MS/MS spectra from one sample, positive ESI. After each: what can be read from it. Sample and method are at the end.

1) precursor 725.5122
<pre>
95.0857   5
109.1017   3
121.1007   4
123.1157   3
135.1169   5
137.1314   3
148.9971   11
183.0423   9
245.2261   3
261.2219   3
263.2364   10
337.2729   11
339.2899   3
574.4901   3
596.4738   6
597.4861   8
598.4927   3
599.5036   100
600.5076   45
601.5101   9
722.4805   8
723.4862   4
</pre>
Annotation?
Ion C41H74O8P+, likely [M+H]+ of C41H73O8P; structure open. Eluted at 11.0 min.
Chance of each structure for C41H73O8P [M+H]+: CCCCCC=CCC=CCCCCCCCC(=O)OCC(COP(=O)(O)OCC)OC(=O)CCCCCCCC=CCC=CCCCCC 30%; CCC=CCC=CCC=CCCCCCCCCCC(=O)OC(COC(=O)CCCCCCCC=CCCCCCC)COP(=O)(O)OCC 9%; other 61%
Assigned peaks: 95.0857: C7H11+; 121.1007: C9H13+; 135.1169: C10H15+; 183.0423: C5H12O5P+; 263.2364: C18H31O+; 337.2729: C21H37O3+; 599.5036: C39H67O4+ (C2H7O4P lost)

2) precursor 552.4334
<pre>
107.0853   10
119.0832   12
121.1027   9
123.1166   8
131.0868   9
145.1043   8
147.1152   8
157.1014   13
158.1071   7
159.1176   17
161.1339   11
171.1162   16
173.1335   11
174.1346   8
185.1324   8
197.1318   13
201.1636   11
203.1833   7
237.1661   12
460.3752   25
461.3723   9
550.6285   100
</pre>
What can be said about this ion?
Small ions: 174.1346 C6H16N5O+, 171.1162 C13H15+, 157.1014 C12H13+, 123.1166 C9H15+, 107.0853 C8H11+. No formula scored well. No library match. Eluted at 11.3 min.

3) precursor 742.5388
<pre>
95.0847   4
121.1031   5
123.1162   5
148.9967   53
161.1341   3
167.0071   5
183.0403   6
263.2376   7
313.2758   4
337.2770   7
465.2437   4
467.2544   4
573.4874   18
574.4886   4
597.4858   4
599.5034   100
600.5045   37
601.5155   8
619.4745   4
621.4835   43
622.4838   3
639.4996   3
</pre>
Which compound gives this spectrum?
Tentatively CCCCCC=CCC=CCCCCCCCC(=O)OCC(COP(=O)(O)OCC)OC(=O)CCCCCCCC=CCC=CCCCCC or a related isomer (C41H73O8P, [M+NH4]+). Eluted at 11.1 min.
Chance of each structure for C41H73O8P [M+NH4]+: CCCCCC=CCC=CCCCCCCCC(=O)OCC(COP(=O)(O)OCC)OC(=O)CCCCCCCC=CCC=CCCCCC 62%; CCCC=CCC=CCCCCCCCC(=O)OCC(COP(=O)(O)OCC)OC(=O)CCCCCCCCCC=CCC=CCCCCC 3%; other 35%
Assigned peaks: 95.0847: C7H11+; 123.1162: C9H15+; 263.2376: C18H31O+; 573.4874: C37H65O4+ (C4H12NO4P lost); 599.5034: C39H67O4+ (C2H10NO4P lost); 621.4835: C34H70O7P+ (C7H7NO lost)

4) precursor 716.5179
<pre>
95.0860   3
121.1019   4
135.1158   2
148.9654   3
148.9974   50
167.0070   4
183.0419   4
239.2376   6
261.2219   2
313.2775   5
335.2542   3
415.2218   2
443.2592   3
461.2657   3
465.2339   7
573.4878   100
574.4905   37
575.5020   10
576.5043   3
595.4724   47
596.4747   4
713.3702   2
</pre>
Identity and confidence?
Tentative composition C39H75NO8P+. Eluted at 11.1 min.
Assigned peaks: 121.1019: C9H13+; 239.2376: C16H31O+; 573.4878: C37H65O4+ (C2H10NO4P lost); 575.5020: C37H67O4+ (C2H8NO4P lost); 595.4724: C35H66NO4P+•

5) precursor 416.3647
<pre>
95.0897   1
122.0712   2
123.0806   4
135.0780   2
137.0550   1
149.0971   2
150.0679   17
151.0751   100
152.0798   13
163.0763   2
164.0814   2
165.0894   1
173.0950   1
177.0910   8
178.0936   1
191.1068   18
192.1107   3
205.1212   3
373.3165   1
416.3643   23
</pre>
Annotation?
Formula candidates: C24H51NO2P+ (score 0.15, explains 60%). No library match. Eluted at 10.9 min.

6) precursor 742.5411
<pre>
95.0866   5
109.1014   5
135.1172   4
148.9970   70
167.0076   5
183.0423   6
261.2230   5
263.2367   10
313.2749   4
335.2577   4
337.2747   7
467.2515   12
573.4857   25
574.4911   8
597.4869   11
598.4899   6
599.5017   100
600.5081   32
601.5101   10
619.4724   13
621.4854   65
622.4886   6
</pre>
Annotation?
Tentatively CCCCCC=CCC=CCCCCCCCC(=O)OCC(COP(=O)(O)OCC)OC(=O)CCCCCCCC=CCC=CCCCCC or a related isomer (C41H73O8P, [M+NH4]+). Eluted at 10.6 min.
Chance of each structure for C41H73O8P [M+NH4]+: CCCCCC=CCC=CCCCCCCCC(=O)OCC(COP(=O)(O)OCC)OC(=O)CCCCCCCC=CCC=CCCCCC 62%; CCCC=CCC=CCCCCCCCC(=O)OCC(COP(=O)(O)OCC)OC(=O)CCCCCCCCCC=CCC=CCCCCC 3%; other 35%
Assigned peaks: 109.1014: C8H13+; 135.1172: C10H15+; 183.0423: C5H12O5P+; 263.2367: C18H31O+; 335.2577: C21H35O3+; 337.2747: C21H37O3+; 573.4857: C37H65O4+ (C4H12NO4P lost); 599.5017: C39H67O4+ (C2H10NO4P lost); 619.4724: C37H66NO4P+•; 621.4854: C34H70O7P+ (C7H7NO lost)

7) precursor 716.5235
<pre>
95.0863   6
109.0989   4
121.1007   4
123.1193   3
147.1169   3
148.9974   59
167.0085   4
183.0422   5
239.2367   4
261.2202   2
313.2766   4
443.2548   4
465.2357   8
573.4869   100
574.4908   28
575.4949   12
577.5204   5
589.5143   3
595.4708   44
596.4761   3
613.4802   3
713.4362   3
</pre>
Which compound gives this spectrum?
Tentatively CCC=CCC=CCC=CCCCCCCCC(=O)OC(COC(=O)CCCCCCCCCCCCCCC)COP(=O)(O)OCC or a related isomer (C39H71O8P, [M+NH4]+). Eluted at 11.1 min.
Chance of each structure for C39H71O8P [M+NH4]+: CCC=CCC=CCC=CCCCCCCCC(=O)OC(COC(=O)CCCCCCCCCCCCCCC)COP(=O)(O)OCC 66%; other 34%
Assigned peaks: 95.0863: C7H11+; 121.1007: C9H13+; 183.0422: C5H12O5P+; 239.2367: C16H31O+; 443.2548: C23H40O6P+; 573.4869: C37H65O4+ (C2H10NO4P lost); 577.5204: C37H69O4+ (C2H6NO4P lost); 595.4708: C32H68O7P+ (C7H7NO lost)

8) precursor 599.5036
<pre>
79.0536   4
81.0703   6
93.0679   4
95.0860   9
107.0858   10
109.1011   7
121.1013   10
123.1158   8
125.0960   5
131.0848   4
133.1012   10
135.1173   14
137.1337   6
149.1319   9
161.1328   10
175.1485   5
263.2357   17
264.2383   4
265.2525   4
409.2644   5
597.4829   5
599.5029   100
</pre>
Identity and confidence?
Tentative composition C39H67O4+. Eluted at 11.0 min.
Assigned peaks: 79.0536: C6H7+; 81.0703: C6H9+; 95.0860: C7H11+; 107.0858: C8H11+; 109.1011: C8H13+; 121.1013: C9H13+; 123.1158: C9H15+; 125.0960: C8H13O+; 131.0848: C10H11+; 133.1012: C10H13+; 135.1173: C10H15+; 149.1319: C11H17+; 161.1328: C12H17+; 175.1485: C13H19+; 263.2357: C18H31O+; 265.2525: C18H33O+; 599.5029: C39H67O4+ precursor

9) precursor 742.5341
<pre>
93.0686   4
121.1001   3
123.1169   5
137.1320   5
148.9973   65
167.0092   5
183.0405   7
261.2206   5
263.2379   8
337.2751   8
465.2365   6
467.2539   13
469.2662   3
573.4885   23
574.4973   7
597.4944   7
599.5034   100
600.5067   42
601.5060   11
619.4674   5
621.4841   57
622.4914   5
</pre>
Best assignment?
Tentatively CCCCCC=CCC=CCCCCCCCC(=O)OCC(COP(=O)(O)OCC)OC(=O)CCCCCCCC=CCC=CCCCCC or a related isomer (C41H73O8P, [M+NH4]+). Eluted at 11.2 min.
Chance of each structure for C41H73O8P [M+NH4]+: CCCCCC=CCC=CCCCCCCCC(=O)OCC(COP(=O)(O)OCC)OC(=O)CCCCCCCC=CCC=CCCCCC 62%; CCCC=CCC=CCCCCCCCC(=O)OCC(COP(=O)(O)OCC)OC(=O)CCCCCCCCCC=CCC=CCCCCC 3%; other 35%
Assigned peaks: 123.1169: C9H15+; 137.1320: C10H17+; 261.2206: C18H29O+; 263.2379: C18H31O+; 573.4885: C37H65O4+ (C4H12NO4P lost); 599.5034: C39H67O4+ (C2H10NO4P lost); 619.4674: C34H68O7P+ (C7H9NO lost); 621.4841: C34H70O7P+ (C7H7NO lost)

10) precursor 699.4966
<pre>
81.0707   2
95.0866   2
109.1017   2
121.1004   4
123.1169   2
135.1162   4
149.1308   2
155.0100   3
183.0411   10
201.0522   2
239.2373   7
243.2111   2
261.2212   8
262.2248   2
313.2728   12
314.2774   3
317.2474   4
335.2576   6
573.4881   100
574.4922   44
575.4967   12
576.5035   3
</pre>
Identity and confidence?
Tentatively CCC=CCC=CCC=CCCCCCCCC(=O)OC(COC(=O)CCCCCCCCCCCCCCC)COP(=O)(O)OCC or a related isomer (C39H71O8P, [M+H]+). Eluted at 11.2 min.
Chance of each structure for C39H71O8P [M+H]+: CCC=CCC=CCC=CCCCCCCCC(=O)OC(COC(=O)CCCCCCCCCCCCCCC)COP(=O)(O)OCC 68%; CCC=CCC=CCC=CCCCCCCCC(=O)OCC(COP(=O)(O)OCC)OC(=O)CCCCCCCCCCCCCCC (in silico) 4%; other 28%
Assigned peaks: 183.0411: C5H12O5P+; 239.2373: C16H31O+; 261.2212: C18H29O+; 313.2728: C19H37O3+; 335.2576: C21H35O3+; 573.4881: C37H65O4+ (C2H7O4P lost)

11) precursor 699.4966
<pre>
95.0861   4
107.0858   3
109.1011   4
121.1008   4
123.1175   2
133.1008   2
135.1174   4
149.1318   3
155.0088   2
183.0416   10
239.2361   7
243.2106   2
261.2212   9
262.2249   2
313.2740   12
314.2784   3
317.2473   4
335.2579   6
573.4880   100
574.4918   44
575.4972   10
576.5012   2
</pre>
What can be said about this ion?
Tentatively CCC=CCC=CCC=CCCCCCCCC(=O)OC(COC(=O)CCCCCCCCCCCCCCC)COP(=O)(O)OCC or a related isomer (C39H71O8P, [M+H]+). Class: Glycerophospholipids. Eluted at 10.6 min.
Chance of each structure for C39H71O8P [M+H]+: CCC=CCC=CCC=CCCCCCCCC(=O)OC(COC(=O)CCCCCCCCCCCCCCC)COP(=O)(O)OCC 68%; CCC=CCC=CCC=CCCCCCCCC(=O)OCC(COP(=O)(O)OCC)OC(=O)CCCCCCCCCCCCCCC (in silico) 4%; other 28%
Assigned peaks: 95.0861: C7H11+; 183.0416: C5H12O5P+; 239.2361: C16H31O+; 261.2212: C18H29O+; 313.2740: C19H37O3+; 317.2473: C21H33O2+; 335.2579: C21H35O3+; 573.4880: C37H65O4+ (C2H7O4P lost)

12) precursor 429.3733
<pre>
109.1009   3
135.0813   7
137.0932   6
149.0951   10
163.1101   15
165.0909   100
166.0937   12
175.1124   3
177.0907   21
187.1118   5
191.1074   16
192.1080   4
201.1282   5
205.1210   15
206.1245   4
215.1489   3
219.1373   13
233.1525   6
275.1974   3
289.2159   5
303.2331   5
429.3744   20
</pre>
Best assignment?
Ion C29H49O2+, likely [M+H]+ of C29H48O2; structure open. Class: Prenol lipids. Eluted at 10.7 min.
Chance of each structure for C29H48O2 [M+H]+: C=C(C)CCCC(C)CCCC(C)CCCC1(C)CCc2c(C)c(O)c(C)c(C)c2O1 30%; C=C(C)C(CCC(C)CCCC(C)C)CCC1(C)CCc2c(C)c(O)c(C)c(C)c2O1 3%; other 67%
Assigned peaks: 149.0951: C10H13O+; 165.0909: C10H13O2+; 177.0907: C11H13O2+; 187.1118: C13H15O+; 191.1074: C12H15O2+; 201.1282: C14H17O+; 219.1373: C14H19O2+; 233.1525: C15H21O2+ (C14H28 lost); 289.2159: C19H29O2+ (C10H20 lost); 429.3744: C29H49O2+ precursor

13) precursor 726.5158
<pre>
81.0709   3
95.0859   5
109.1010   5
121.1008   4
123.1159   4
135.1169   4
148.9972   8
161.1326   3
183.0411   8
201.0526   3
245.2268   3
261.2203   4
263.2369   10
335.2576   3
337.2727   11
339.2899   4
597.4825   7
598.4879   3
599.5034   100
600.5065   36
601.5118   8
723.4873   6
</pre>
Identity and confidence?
Tentatively CCC=CCC=CCC=CCCCCCC(=O)OC(COC(=O)CCCCCCCCCC=CCCCCCCCC)COP(=O)(O)OCC or a related isomer (C41H73O8P, [M+H]+). The selected precursor is its M+1 isotope peak. Eluted at 11.3 min.

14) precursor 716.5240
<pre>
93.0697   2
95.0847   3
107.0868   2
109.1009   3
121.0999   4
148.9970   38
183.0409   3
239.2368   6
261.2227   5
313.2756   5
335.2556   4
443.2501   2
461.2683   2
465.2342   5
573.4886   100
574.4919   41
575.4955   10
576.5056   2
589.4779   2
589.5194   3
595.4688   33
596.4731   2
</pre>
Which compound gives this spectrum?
Tentatively CCC=CCC=CCC=CCCCCCCCC(=O)OC(COC(=O)CCCCCCCCCCCCCCC)COP(=O)(O)OCC or a related isomer (C39H71O8P, [M+NH4]+). Eluted at 10.8 min.
Chance of each structure for C39H71O8P [M+NH4]+: CCC=CCC=CCC=CCCCCCCCC(=O)OC(COC(=O)CCCCCCCCCCCCCCC)COP(=O)(O)OCC 66%; other 34%
Assigned peaks: 239.2368: C16H31O+; 573.4886: C37H65O4+ (C2H10NO4P lost); 595.4688: C32H68O7P+ (C7H7NO lost)

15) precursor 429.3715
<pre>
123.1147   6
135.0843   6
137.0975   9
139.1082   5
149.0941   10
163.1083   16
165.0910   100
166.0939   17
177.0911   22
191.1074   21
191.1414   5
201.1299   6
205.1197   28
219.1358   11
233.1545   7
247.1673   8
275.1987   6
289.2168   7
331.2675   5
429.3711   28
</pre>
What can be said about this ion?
Ion formula C29H49O2+; adduct and structure open. This scan alone may not settle the call. Eluted at 10.6 min.
Chance of each structure for C29H48O2 [M+H]+: C=C(C)CCCC(C)CCCC(C)CCCC1(C)CCc2c(C)c(O)c(C)c(C)c2O1 30%; C=C(C)C(CCC(C)CCCC(C)C)CCC1(C)CCc2c(C)c(O)c(C)c(C)c2O1 3%; other 67%
Assigned peaks: 165.0910: C10H13O2+; 177.0911: C11H13O2+; 191.1074: C12H15O2+; 233.1545: C15H21O2+ (C14H28 lost); 289.2168: C19H29O2+ (C10H20 lost); 429.3711: C29H49O2+ precursor

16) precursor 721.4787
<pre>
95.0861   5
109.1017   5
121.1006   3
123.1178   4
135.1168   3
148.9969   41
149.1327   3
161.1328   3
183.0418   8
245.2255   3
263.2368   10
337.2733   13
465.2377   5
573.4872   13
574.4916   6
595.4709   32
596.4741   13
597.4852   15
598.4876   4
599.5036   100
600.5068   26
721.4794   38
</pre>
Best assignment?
Tentative composition C39H71NaO8P+. Eluted at 10.6 min.

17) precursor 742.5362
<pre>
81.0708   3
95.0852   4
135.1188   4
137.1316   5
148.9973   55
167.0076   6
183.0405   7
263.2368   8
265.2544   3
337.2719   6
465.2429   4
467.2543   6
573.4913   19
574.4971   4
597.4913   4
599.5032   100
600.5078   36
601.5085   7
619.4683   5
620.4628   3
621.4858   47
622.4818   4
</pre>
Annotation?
Tentatively CCCCCC=CCC=CCCCCCCCC(=O)OCC(COP(=O)(O)OCC)OC(=O)CCCCCCCC=CCC=CCCCCC or a related isomer (C41H73O8P, [M+NH4]+). Eluted at 11.2 min.
Chance of each structure for C41H73O8P [M+NH4]+: CCCCCC=CCC=CCCCCCCCC(=O)OCC(COP(=O)(O)OCC)OC(=O)CCCCCCCC=CCC=CCCCCC 62%; CCCC=CCC=CCCCCCCCC(=O)OCC(COP(=O)(O)OCC)OC(=O)CCCCCCCCCC=CCC=CCCCCC 3%; other 35%
Assigned peaks: 95.0852: C7H11+; 137.1316: C10H17+; 183.0405: C5H12O5P+; 263.2368: C18H31O+; 337.2719: C21H37O3+; 573.4913: C40H63NO+•; 599.5032: C39H67O4+ (C2H10NO4P lost); 619.4683: C34H68O7P+ (C7H9NO lost); 621.4858: C34H70O7P+ (C7H7NO lost)

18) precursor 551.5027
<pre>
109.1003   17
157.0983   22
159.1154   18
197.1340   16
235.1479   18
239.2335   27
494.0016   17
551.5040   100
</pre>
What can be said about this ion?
Tentative composition C35H67O4+. Eluted at 10.8 min.

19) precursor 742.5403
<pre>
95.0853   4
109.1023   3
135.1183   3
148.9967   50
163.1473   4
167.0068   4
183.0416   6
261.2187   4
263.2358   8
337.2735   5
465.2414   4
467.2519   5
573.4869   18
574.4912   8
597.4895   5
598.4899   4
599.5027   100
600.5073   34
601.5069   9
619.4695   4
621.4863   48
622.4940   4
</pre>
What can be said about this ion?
Tentatively CCCCCC=CCC=CCCCCCCCC(=O)OCC(COP(=O)(O)OCC)OC(=O)CCCCCCCC=CCC=CCCCCC or a related isomer (C41H73O8P, [M+NH4]+). Eluted at 11.1 min.
Chance of each structure for C41H73O8P [M+NH4]+: CCCCCC=CCC=CCCCCCCCC(=O)OCC(COP(=O)(O)OCC)OC(=O)CCCCCCCC=CCC=CCCCCC 62%; CCCC=CCC=CCCCCCCCC(=O)OCC(COP(=O)(O)OCC)OC(=O)CCCCCCCCCC=CCC=CCCCCC 3%; other 35%
Assigned peaks: 95.0853: C7H11+; 163.1473: C12H19+; 183.0416: C5H12O5P+; 263.2358: C18H31O+; 337.2735: C21H37O3+; 573.4869: C37H65O4+ (C4H12NO4P lost); 597.4895: C39H65O4+ (C2H12NO4P lost); 599.5027: C39H67O4+ (C2H10NO4P lost); 619.4695: C34H68O7P+ (C7H9NO lost); 621.4863: C34H70O7P+ (C7H7NO lost)

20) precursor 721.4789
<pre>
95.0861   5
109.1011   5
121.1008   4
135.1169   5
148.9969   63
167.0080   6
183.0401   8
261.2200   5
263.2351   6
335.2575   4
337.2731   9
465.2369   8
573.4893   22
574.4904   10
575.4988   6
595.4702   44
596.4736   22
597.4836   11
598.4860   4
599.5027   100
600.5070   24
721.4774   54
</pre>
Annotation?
Ion C39H71NaO8P+, likely [M+Na]+ of C39H71O8P; structure open. Class: Glycerophospholipids. Eluted at 11.2 min.
Chance of each structure for C39H71O8P [M+Na]+: CCC=CCC=CCC=CCCCCCCCC(=O)OC(COC(=O)CCCCCCCCCCCCCCC)COP(=O)(O)OCC 30%; CCCCCC=CCCCCCCCC(=O)OCC(COP(=O)(O)OCC)OC(=O)CCCCCCCC=CCC=CCCCCCC 5%; CCC=CCC=CCC=CCCCCCCCCCC(=O)OC(COC(=O)CCCCCCCCCCCCC)COP(=O)(O)OCC 4%; other 61%
Assigned peaks: 95.0861: C7H11+; 109.1011: C8H13+; 121.1008: C9H13+; 135.1169: C10H15+; 148.9969: C2H7NaO4P+; 167.0080: C2H9NaO5P+; 261.2200: C18H29O+; 263.2351: C16H32NaO+; 337.2731: C21H37O3+; 465.2369: C23H39NaO6P+; 573.4893: C37H65O4+ (C2H6NaO4P lost); 575.4988: C35H68NaO4+ (C4H3O4P lost); 597.4836: C37H66NaO4+ (C2H5O4P lost); 599.5027: C37H68NaO4+ (C2H3O4P lost); 721.4774: C39H71NaO8P+ precursor

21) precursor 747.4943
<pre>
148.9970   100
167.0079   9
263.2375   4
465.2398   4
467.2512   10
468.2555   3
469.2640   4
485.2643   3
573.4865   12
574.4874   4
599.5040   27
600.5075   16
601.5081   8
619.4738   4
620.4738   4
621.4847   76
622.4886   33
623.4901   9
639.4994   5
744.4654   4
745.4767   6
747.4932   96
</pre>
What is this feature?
Tentatively CCCCCC=CCC=CCCCCCCCC(=O)OCC(COP(=O)(O)OCC)OC(=O)CCCCCCCC=CCC=CCCCCC or a related isomer (C41H73O8P, [M+Na]+). Eluted at 11.0 min.
Chance of each structure for C41H73O8P [M+Na]+: CCCCCC=CCC=CCCCCCCCC(=O)OCC(COP(=O)(O)OCC)OC(=O)CCCCCCCC=CCC=CCCCCC 52%; CCCC=CCC=CCCCCCCCC(=O)OCC(COP(=O)(O)OCC)OC(=O)CCCCCCCCCC=CCC=CCCCCC 7%; CCCCC=CCC=CCCCCCCCC(=O)OCC(COP(=O)(O)OCC)OC(=O)CCCCCCCC=CCC=CCCCCCC 3%; other 38%
Assigned peaks: 148.9970: C2H7NaO4P+; 167.0079: C2H9NaO5P+; 467.2512: C23H41NaO6P+; 599.5040: C39H67O4+ (C2H6NaO4P lost); 639.4994: C41H67O5+ (H6NaO3P lost); 747.4932: C41H73NaO8P+ precursor

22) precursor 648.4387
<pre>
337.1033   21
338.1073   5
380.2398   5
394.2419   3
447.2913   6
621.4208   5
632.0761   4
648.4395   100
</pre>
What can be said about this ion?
Tentative composition C39H63NNaO3S+. This scan alone may not settle the call. Eluted at 11.5 min.

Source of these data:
Source given for the study: food metagenome
Instrument: maXis
Extract: ethanol
Method: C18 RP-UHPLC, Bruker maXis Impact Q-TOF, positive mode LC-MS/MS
Material: food and beverage
Project: Global Foodomics dataset 3500
MassIVE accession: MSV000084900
